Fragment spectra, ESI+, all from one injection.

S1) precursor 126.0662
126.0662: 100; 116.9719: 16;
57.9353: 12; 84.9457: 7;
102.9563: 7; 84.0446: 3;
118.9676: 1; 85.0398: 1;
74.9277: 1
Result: Ion formula probably C5H8N3O+. RT = 10.3 min

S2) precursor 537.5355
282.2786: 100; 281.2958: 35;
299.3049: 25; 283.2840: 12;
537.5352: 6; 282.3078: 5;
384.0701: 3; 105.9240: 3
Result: Tentatively N-[2-(hexadecanoylamino)ethyl]hexadecanamide, CCCCCCCCCCCCCCCC(=O)NCCNC(=O)CCCCCCCCCCCCCCC or a related isomer (C34H68N2O2, [M+H]+). (p = 0.68). RT = 10.3 min.
Ranked candidates for C34H68N2O2 [M+H]+: 0.68 N-[2-(hexadecanoylamino)ethyl]hexadecanamide, CCCCCCCCCCCCCCCC(=O)NCCNC(=O)CCCCCCCCCCCCCCC; 0.32 other
Annotated peaks: m/z 281.2958 C18H37N2+; m/z 282.2786 C18H36NO+; m/z 299.3049 C18H39N2O+; m/z 537.5352 precursor

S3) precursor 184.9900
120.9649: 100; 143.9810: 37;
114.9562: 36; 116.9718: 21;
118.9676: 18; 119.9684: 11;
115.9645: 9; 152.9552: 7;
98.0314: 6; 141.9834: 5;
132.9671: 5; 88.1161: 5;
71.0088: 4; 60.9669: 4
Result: Likely inorganic or metal-containing ion. (p = 0.80). RT = 10.3 min

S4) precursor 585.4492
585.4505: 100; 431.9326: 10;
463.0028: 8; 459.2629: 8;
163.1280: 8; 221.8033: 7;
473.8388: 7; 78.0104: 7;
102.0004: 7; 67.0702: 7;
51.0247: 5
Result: Composition C35H62NaO5+; not identified further. This ion alone may not settle the call. RT = 10.3 min

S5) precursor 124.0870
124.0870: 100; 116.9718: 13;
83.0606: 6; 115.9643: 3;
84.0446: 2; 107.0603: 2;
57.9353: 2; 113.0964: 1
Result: Ion formula probably C6H10N3+. RT = 10.4 min

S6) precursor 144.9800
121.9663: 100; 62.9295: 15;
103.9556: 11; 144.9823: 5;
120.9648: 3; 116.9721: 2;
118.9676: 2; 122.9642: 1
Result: Likely inorganic or metal-containing ion. (p = 0.80). RT = 10.4 min

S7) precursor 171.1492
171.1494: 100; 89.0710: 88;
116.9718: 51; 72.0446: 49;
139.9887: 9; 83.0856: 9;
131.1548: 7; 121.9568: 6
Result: [M+H]+ of C9H18N2O; best candidate, uncertain: 3-Cyclohexyl-1,1-dimethylurea, CN(C)C(=O)NC1CCCCC1. (p = 0.56). RT = 10.6 min.
Ranked candidates for C9H18N2O [M+H]+: 0.56 3-Cyclohexyl-1,1-dimethylurea, CN(C)C(=O)NC1CCCCC1; 0.44 other
Annotated peaks: m/z 72.0446 C3H6NO+; m/z 83.0856 C6H11+; m/z 89.0710 C3H9N2O+; m/z 171.1494 precursor

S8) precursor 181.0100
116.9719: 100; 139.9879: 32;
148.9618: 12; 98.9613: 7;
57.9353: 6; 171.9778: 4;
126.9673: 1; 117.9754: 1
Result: Likely inorganic or metal-containing ion. (p = 0.80). RT = 10.6 min

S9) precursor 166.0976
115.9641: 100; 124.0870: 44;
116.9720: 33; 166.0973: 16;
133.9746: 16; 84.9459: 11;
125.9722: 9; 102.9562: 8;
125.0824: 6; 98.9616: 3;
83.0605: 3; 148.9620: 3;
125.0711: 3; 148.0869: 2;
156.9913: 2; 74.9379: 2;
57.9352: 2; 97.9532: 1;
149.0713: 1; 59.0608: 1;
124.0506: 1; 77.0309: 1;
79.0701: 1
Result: Composition C8H12N3O+; not identified further. A better scan would help confirm this. Much of the strong signal is not assigned to this ion. RT = 10.6 min

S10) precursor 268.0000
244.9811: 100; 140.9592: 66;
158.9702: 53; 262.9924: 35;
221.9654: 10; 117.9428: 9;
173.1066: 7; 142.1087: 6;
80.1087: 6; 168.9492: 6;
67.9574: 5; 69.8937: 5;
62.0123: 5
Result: Likely inorganic or metal-containing ion. (p = 0.80). RT = 10.7 min

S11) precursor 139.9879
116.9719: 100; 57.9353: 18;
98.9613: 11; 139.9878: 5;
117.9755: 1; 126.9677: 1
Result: Likely inorganic or metal-containing ion. (p = 0.80). RT = 10.7 min

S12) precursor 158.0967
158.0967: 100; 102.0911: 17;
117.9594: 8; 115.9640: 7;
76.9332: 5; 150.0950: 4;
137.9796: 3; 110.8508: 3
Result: Likely inorganic or metal-containing ion. A better scan would help confirm this. (p = 0.68). RT = 10.8 min

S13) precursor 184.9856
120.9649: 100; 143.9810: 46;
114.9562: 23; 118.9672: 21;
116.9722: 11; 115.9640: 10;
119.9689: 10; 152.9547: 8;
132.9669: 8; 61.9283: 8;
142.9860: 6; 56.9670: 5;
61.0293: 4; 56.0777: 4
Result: Likely inorganic or metal-containing ion. (p = 0.80). RT = 10.8 min

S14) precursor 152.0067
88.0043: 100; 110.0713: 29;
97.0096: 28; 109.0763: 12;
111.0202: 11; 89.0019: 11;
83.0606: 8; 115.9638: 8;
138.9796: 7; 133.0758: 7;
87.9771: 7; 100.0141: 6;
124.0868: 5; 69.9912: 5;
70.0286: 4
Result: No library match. No confident formula. RT = 10.8 min

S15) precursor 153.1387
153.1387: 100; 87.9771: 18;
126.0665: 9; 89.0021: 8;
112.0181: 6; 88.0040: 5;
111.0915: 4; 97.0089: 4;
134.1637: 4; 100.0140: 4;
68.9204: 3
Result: Ion formula probably C9H17N2+. A better scan would help confirm this. RT = 10.8 min

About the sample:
Instrument: Q Exactive
Run type: blank
Project: ABX 3D Mouse Plates 22-28
Tags: 3DMouse
